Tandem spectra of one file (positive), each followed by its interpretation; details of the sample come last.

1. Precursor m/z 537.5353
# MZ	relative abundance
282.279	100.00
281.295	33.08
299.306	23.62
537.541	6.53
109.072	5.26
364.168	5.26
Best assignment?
Tentatively N-[2-(hexadecanoylamino)ethyl]hexadecanamide, CCCCCCCCCCCCCCCC(=O)NCCNC(=O)CCCCCCCCCCCCCCC or a related isomer (C34H68N2O2, [M+H]+). (p = 0.51). RT 3.2 min.
Ranked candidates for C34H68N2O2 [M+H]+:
N-[2-(hexadecanoylamino)ethyl]hexadecanamide, CCCCCCCCCCCCCCCC(=O)NCCNC(=O)CCCCCCCCCCCCCCC: 42%
2-hexyl-N-[2-(2-hexyldecanoylamino)ethyl]decanamide, CCCCCCCCC(CCCCCC)C(=O)NCCNC(=O)C(CCCCCC)CCCCCCCC: 4%
not listed: 54%
Peak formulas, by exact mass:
281.295: C18H37N2+
282.279: C18H36NO+
299.306: C18H39N2O+
537.541: C34H69N2O2+ (precursor)

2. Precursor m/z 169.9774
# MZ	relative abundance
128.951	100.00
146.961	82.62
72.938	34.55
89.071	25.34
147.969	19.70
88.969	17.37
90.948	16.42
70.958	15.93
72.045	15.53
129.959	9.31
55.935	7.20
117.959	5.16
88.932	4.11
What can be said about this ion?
Likely inorganic or metal-containing ion. (p = 0.80). RT 2.9 min.

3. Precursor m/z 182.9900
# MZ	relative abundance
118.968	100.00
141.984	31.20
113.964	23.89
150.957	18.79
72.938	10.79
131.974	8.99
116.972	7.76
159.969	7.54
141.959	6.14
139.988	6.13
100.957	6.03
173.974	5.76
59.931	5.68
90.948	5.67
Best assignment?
Likely inorganic or metal-containing ion. (p = 0.80). RT 2.9 min.

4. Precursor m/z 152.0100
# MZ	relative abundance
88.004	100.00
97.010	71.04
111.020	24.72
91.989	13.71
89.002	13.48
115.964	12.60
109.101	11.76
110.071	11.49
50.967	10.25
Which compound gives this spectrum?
Precursor loses C2H4O2 to 91.989. RT 2.9 min.

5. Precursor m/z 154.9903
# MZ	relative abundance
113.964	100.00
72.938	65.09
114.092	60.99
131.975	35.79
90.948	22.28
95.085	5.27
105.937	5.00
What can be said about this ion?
Probably not a sample metabolite as such: iron adduct ion, FeC4H7N2O+. (p = 0.96). RT 2.8 min.

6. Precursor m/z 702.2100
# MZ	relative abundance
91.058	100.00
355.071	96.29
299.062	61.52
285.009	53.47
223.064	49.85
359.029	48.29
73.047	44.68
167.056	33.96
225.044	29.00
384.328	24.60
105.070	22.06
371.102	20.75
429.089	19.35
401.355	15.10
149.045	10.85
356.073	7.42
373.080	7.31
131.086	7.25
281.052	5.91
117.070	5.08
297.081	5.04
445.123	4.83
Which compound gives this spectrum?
Likely siloxane background ion. (p = 0.95). RT 3.0 min.

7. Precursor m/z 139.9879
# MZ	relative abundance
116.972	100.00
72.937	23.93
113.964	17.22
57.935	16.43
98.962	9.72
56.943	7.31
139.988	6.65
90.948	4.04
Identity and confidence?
Likely inorganic or metal-containing ion. (p = 0.80). RT 3.1 min.

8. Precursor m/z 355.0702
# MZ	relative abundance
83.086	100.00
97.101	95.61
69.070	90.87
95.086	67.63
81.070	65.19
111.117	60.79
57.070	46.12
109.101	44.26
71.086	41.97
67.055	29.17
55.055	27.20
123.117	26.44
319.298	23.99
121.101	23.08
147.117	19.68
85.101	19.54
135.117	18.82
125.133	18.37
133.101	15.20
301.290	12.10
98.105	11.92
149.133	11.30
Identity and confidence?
Likely siloxane background ion. A better scan would help confirm this. (p = 0.93). RT 2.8 min.

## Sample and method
MS platform: Q Exactive
Sample: run type: blank
Study: ONR Primary - Rat - fecal
